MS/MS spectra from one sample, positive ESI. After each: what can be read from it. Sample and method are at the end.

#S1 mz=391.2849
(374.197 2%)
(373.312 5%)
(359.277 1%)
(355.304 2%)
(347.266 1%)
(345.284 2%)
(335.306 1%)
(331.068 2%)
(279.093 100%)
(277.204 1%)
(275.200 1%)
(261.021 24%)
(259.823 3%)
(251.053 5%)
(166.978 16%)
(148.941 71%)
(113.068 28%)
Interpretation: Ion formula probably C24H39O4+. A better scan would help confirm this. Much of the strong signal is not assigned to this ion. Observed at 1672 s.

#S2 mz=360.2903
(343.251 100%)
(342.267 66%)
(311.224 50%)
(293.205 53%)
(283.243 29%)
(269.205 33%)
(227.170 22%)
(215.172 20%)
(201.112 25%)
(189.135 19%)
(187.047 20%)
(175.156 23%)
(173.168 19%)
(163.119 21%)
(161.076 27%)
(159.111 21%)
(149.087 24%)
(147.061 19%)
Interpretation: Ion formula probably C23H38NO2+. Much of the strong signal is not assigned to this ion. Observed at 1695 s.

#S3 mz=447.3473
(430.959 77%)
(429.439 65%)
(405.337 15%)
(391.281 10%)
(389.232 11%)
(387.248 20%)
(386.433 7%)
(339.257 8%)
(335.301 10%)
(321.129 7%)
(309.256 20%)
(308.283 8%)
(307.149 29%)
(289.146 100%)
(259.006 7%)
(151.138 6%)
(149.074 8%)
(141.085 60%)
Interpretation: Ion formula probably C28H47O4+. Much of the strong signal is not assigned to this ion. Observed at 1699 s.

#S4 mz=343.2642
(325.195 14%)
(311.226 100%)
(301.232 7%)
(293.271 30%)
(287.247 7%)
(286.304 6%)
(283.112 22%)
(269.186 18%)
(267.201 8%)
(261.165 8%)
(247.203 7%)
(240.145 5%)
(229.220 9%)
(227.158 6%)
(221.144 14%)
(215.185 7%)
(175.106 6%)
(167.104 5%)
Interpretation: Ion formula C23H35O2+; adduct and structure open. A better scan would help confirm this. Much of the strong signal is not assigned to this ion. Observed at 1704 s.

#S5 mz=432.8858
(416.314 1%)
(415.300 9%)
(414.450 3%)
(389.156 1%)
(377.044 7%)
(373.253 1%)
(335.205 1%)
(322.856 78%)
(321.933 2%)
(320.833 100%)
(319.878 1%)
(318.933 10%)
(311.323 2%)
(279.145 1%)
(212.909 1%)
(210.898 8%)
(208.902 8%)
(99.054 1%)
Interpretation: Reads as inorganic or metal-containing ion. Observed at 1707 s.

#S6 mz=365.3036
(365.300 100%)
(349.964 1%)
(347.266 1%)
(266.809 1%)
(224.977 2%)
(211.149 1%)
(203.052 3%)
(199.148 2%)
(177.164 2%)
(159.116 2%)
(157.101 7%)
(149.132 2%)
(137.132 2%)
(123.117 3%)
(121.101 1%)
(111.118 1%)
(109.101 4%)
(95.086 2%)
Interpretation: Fragments with one fitting formula: 159.116 C12H15+, 157.101 C12H13+, 149.132 C11H17+, 137.132 C10H17+, 123.117 C9H15+, 121.101 C9H13+, 109.101 C8H13+, 95.086 C7H11+. Observed at 1707 s.

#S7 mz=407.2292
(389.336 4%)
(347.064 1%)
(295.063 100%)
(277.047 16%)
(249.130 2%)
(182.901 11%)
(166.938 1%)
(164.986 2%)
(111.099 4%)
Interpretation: Ion formula C20H39O4S2+; adduct and structure open. A better scan would help confirm this. Much of the strong signal is not assigned to this ion. Observed at 1710 s.

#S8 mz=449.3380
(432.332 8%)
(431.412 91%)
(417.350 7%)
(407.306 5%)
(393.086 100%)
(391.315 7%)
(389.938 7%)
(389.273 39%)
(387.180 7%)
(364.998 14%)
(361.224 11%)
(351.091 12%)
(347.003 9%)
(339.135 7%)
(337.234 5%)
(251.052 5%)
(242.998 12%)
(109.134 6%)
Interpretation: Ion formula probably C26H45N2O4+. A better scan would help confirm this. Much of the strong signal is not assigned to this ion. Observed at 1711 s.

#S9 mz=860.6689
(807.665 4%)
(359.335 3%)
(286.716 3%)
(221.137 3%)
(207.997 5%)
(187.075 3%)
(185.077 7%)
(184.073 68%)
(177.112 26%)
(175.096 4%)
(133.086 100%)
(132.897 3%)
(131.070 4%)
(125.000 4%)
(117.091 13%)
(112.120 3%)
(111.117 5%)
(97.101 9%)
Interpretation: Fragments with one fitting formula: 133.086 C6H13O3+, 117.091 C6H13O2+, 111.117 C8H15+, 97.101 C7H13+. Possible markers: 133.086 (polyethylene glycol unit). Observed at 1715 s.

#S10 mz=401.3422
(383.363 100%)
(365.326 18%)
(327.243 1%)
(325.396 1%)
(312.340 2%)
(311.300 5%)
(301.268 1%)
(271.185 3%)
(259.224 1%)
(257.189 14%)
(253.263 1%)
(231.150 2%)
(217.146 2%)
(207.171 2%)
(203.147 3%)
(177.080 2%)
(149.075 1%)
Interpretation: Ion formula C27H45O2+; adduct and structure open. A better scan would help confirm this. Much of the strong signal is not assigned to this ion. Observed at 1718 s.

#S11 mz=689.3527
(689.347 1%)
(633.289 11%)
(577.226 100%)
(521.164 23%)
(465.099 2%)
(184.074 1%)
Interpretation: Precursor loses C4H8 to 633.289. Candidate ion formulas, none certain: C30H58O15P+ 0.13. Observed at 1718 s.

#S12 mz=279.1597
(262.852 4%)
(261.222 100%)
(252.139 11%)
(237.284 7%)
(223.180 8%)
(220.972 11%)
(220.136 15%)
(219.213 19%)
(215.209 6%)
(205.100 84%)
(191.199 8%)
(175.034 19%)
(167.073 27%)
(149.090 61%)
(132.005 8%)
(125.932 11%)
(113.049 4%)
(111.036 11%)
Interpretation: Ion formula C16H23O4+; adduct and structure open. A better scan would help confirm this. Observed at 1723 s.

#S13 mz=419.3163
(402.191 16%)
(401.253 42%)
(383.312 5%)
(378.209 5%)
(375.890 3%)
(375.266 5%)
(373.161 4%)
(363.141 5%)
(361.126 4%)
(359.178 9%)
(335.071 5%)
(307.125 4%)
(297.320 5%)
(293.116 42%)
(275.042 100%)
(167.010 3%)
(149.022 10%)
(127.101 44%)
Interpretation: Ion formula C26H43O4+; adduct and structure open. A better scan would help confirm this. Much of the strong signal is not assigned to this ion. Observed at 1725 s.

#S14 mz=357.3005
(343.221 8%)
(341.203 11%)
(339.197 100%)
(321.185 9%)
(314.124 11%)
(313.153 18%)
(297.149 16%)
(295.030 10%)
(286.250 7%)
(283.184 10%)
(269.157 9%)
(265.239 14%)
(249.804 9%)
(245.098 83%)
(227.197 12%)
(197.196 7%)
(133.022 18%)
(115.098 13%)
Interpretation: Ion formula probably C21H41O4+. A better scan would help confirm this. Observed at 1728 s.

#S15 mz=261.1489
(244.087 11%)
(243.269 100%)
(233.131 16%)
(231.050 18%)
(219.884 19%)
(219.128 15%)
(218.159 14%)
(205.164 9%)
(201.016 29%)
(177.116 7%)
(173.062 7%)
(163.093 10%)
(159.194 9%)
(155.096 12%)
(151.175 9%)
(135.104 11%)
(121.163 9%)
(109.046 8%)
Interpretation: Ion formula probably C16H21O3+. Another ion of the same compound would help confirm this. Much of the strong signal is not assigned to this ion. Observed at 1732 s.

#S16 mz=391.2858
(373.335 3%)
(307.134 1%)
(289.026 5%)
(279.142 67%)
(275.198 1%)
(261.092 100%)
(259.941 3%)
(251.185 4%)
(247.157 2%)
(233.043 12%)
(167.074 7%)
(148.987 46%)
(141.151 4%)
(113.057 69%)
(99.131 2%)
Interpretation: Ion formula probably C24H39O4+. A better scan would help confirm this. Much of the strong signal is not assigned to this ion. Observed at 1736 s.

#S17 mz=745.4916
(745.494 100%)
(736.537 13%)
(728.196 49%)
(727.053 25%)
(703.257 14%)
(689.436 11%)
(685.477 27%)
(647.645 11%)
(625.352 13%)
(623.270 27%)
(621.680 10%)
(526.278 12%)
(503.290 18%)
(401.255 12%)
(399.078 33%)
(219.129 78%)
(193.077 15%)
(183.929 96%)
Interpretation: Ion formula probably C44H65N4O6+. Another ion of the same compound would help confirm this. Much of the strong signal is not assigned to this ion. Observed at 1737 s.

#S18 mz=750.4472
(707.435 2%)
(588.330 8%)
(533.235 3%)
(532.289 100%) C30H41N2NaO5+•
(370.151 13%)
(314.049 38%)
(241.111 2%)
(184.989 2%)
(184.036 1%)
Interpretation: Likely formula C44H61N3O6 ([M+Na]+, ion C44H61N3NaO6+). A better scan would help confirm this. Observed at 1742 s.
Ranked candidates for C44H61N3O6 [M+Na]+: CC(C)(C)c1cc(Cn2c(=O)n(Cc3cc(C(C)(C)C)c(O)c(C(C)(C)C)c3)c(=O)n(Cc3cc(C(C)(C)C)c(O)c(C(C)(C)C)c3)c2=O)ccc1O: 0.17; none of these: 0.83

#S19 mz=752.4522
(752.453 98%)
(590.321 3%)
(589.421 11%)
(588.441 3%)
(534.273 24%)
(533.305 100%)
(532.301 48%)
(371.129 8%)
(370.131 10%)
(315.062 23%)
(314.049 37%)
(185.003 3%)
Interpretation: Ion formula probably C44H61N3NaO6+. What was isolated is the M+2 isotope of that ion. Observed at 1753 s.

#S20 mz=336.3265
(336.326 47%) C22H42NO+ (precursor)
(319.299 100%) C22H39O+ (loss of NH3)
(301.289 70%) C22H37+ (loss of H2O + NH3)
(175.148 18%) C13H19+
(161.132 22%) C12H17+
(149.132 27%) C11H17+
(147.117 20%) C11H15+
(137.133 25%) C10H17+
(135.117 35%) C10H15+
(133.101 22%) C10H13+
(128.107 22%) C7H14NO+
(123.117 44%) C9H15+
(121.101 33%) C9H13+
(114.091 26%) C6H12NO+
(111.117 26%) C8H15+
(109.101 62%) C8H13+
(97.101 43%) C7H13+
(95.086 72%) C7H11+
Interpretation: Tentatively the lipid FA 22:2 amide (C22H41NO, [M+H]+). Observed at 1754 s.

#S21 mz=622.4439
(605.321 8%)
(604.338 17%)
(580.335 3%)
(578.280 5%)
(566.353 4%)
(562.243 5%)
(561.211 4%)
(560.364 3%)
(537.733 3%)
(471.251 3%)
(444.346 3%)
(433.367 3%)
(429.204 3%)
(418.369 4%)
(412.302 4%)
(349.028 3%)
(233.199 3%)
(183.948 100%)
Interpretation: Ion formula probably C32H65NO8P+. A better scan would help confirm this. Much of the strong signal is not assigned to this ion. Observed at 1757 s.

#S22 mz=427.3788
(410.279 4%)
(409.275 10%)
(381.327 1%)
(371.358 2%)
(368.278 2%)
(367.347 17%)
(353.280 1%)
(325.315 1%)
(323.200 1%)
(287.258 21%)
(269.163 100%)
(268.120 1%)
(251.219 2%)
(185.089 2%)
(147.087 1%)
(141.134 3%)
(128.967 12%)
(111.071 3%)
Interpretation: Ion formula C26H51O4+; adduct and structure open. A better scan would help confirm this. Much of the strong signal is not assigned to this ion. Observed at 1764 s.

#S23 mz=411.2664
(411.266 21%) C23H40O4P+ (precursor)
(369.125 4%)
(355.203 94%) C19H32O4P+ (loss of C4H8)
(329.243 5%)
(327.078 3%)
(299.140 3%)
(287.141 4%) C14H24O4P+
(231.078 100%) C10H16O4P+
(217.018 21%)
(175.016 40%) C6H8O4P+
(125.133 8%) C9H17+
Interpretation: Ion formula probably C23H40O4P+. Observed at 1767 s.
Ranked candidates for C23H39O4P [M+H]+: CCCCOP(=O)(OCCCC)Oc1ccc(C2CCC(CCC)CC2)cc1 (in silico): 0.16; none of these: 0.84

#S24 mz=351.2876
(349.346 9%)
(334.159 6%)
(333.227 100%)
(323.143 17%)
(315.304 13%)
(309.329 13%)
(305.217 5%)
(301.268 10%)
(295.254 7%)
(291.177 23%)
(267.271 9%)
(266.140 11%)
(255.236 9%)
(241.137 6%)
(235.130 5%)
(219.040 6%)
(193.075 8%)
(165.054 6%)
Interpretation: Ion formula probably C20H40NaO3+. A better scan would help confirm this. Observed at 1769 s.

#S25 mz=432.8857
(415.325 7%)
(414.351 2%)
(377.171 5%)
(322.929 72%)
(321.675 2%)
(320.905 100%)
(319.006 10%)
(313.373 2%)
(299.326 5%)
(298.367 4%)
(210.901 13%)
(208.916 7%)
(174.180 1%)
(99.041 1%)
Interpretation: Reads as inorganic or metal-containing ion. A better scan would help confirm this. Observed at 1773 s.

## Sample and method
Organism or sample type: Homo sapiens
Mass spectrometer: LTQ Orbitrap Velos
Study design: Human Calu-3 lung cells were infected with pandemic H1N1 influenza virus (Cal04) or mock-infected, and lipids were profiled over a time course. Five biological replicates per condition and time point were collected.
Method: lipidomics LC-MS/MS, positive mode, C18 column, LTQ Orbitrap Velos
Strain: Calu-3
Treatment: mock infection
Extract: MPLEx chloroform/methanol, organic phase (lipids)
Material: cultured lung cells, lipid extract
Time: 12 h
Data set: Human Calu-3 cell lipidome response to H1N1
Keywords: omics, lipidomics, H7N9
